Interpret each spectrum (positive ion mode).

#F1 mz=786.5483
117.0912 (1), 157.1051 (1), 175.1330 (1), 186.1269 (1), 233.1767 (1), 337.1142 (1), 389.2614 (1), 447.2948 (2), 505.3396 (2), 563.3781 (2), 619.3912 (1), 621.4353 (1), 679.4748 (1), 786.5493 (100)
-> Tentative composition C44H78NNaO7P+. Another ion of the same compound would help confirm this. Confidence 0.68. RT = 9.6 min.
Peaks: m/z 117.0912 C6H13O2+; m/z 175.1330 C9H19O3+; m/z 233.1767 C12H25O4+; m/z 786.5493 C44H78NNaO7P+ precursor

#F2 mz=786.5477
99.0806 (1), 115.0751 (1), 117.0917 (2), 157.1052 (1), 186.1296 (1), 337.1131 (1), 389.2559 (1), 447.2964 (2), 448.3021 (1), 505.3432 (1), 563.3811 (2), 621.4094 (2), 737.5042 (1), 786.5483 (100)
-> Tentatively the lipid PC O-36:6 (C44H78NO7P, [M+Na]+). Another ion of the same compound would help confirm this. Confidence 0.68. RT = 9.6 min.
Peaks: m/z 99.0806 C6H11O+; m/z 115.0751 C6H11O2+; m/z 117.0917 C6H13O2+; m/z 186.1296 C13H16N+; m/z 786.5483 C44H78NNaO7P+ precursor

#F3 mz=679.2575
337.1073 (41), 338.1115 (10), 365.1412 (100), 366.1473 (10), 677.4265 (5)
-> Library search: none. Tentative formulas, best first: C33H43O15+, score 0.19. RT = 10.1 min

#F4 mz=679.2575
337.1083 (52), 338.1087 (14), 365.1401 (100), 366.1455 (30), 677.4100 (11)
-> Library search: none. Tentative formulas, best first: C33H43O15+, score 0.18. RT = 10.1 min

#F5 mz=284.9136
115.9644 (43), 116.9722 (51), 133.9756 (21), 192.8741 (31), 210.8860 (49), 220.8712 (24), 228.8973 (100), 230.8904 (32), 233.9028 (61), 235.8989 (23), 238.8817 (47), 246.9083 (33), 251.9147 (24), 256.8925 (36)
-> Reads as inorganic or metal-containing ion. Confidence 0.80. RT = 10.5 min

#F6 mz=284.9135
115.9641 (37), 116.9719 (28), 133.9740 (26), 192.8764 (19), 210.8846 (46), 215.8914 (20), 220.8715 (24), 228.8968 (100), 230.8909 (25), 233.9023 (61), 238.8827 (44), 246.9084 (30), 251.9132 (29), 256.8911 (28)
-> Reads as inorganic or metal-containing ion. Confidence 0.80. RT = 10.6 min

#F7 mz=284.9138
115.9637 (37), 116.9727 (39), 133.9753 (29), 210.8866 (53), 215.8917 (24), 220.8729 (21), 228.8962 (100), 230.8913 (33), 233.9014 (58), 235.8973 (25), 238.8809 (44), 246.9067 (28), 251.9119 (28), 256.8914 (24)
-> Reads as inorganic or metal-containing ion. Confidence 0.80. RT = 11.1 min

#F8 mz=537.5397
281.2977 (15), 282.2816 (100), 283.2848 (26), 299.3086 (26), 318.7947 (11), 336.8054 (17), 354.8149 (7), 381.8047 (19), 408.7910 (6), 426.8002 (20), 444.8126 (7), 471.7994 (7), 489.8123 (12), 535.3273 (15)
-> Tentatively N-[2-(hexadecanoylamino)ethyl]hexadecanamide, CCCCCCCCCCCCCCCC(=O)NCCNC(=O)CCCCCCCCCCCCCCC or a related isomer (C34H68N2O2, [M+H]+). Confidence 0.66. RT = 11.3 min.
Peaks: m/z 281.2977 C18H37N2+; m/z 282.2816 C18H36NO+; m/z 299.3086 C18H39N2O+
Ranked candidates for C34H68N2O2 [M+H]+: N-[2-(hexadecanoylamino)ethyl]hexadecanamide, CCCCCCCCCCCCCCCC(=O)NCCNC(=O)CCCCCCCCCCCCCCC 0.66; other 0.34

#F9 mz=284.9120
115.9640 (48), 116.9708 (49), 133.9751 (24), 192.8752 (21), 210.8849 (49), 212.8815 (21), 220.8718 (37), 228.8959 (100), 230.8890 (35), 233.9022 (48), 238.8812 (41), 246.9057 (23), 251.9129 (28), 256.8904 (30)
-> Reads as inorganic or metal-containing ion. Confidence 0.80. RT = 11.6 min

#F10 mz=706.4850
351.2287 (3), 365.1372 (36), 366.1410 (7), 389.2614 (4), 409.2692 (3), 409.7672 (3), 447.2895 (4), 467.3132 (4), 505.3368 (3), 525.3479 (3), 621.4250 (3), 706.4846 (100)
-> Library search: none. Tentative formulas, best first: C40H69NO7P+, score 0.22. RT = 11.6 min

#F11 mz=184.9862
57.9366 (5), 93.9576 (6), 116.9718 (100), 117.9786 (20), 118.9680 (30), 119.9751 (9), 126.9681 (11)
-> Reads as inorganic or metal-containing ion. Confidence 0.80. RT = 11.9 min

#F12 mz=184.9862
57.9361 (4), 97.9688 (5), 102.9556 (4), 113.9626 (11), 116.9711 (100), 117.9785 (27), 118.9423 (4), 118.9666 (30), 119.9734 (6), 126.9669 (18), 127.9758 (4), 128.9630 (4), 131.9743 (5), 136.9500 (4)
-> Reads as inorganic or metal-containing ion. Confidence 0.80. RT = 12.2 min

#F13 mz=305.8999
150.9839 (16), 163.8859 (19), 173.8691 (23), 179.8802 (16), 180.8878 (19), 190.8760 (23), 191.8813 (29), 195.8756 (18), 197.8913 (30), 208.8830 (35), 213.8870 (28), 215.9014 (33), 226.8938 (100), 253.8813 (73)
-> Reads as inorganic or metal-containing ion. Confidence 0.80. RT = 12.4 min

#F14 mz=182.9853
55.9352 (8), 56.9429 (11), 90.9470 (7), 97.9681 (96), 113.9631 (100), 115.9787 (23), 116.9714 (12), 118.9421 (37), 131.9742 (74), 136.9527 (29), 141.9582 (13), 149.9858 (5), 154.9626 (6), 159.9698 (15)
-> Reads as inorganic or metal-containing ion. Confidence 0.80. RT = 12.4 min

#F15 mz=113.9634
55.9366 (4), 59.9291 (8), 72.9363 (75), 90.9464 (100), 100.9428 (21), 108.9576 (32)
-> Reads as inorganic or metal-containing ion. Confidence 0.80. RT = 12.4 min

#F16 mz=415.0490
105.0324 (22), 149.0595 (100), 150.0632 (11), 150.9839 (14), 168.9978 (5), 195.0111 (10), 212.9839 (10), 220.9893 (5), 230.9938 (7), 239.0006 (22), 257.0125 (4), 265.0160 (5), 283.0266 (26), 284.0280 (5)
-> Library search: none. Tentative formulas, best first: C20H15O8S+, score 0.28. RT = 12.4 min

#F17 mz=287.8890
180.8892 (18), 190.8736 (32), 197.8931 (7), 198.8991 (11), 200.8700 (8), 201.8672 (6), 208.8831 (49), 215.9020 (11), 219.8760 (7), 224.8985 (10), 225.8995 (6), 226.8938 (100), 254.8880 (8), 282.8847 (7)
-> Reads as inorganic or metal-containing ion. Confidence 0.80. RT = 12.5 min

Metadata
Sample origin: Homo sapiens
Acquired on: maXis
Preparation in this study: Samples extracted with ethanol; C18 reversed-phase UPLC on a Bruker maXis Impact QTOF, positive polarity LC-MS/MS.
Clinical group: healthy late preterm infant
Method: C18 RP-UPLC maXis Impact positive mode
Material: skin swab
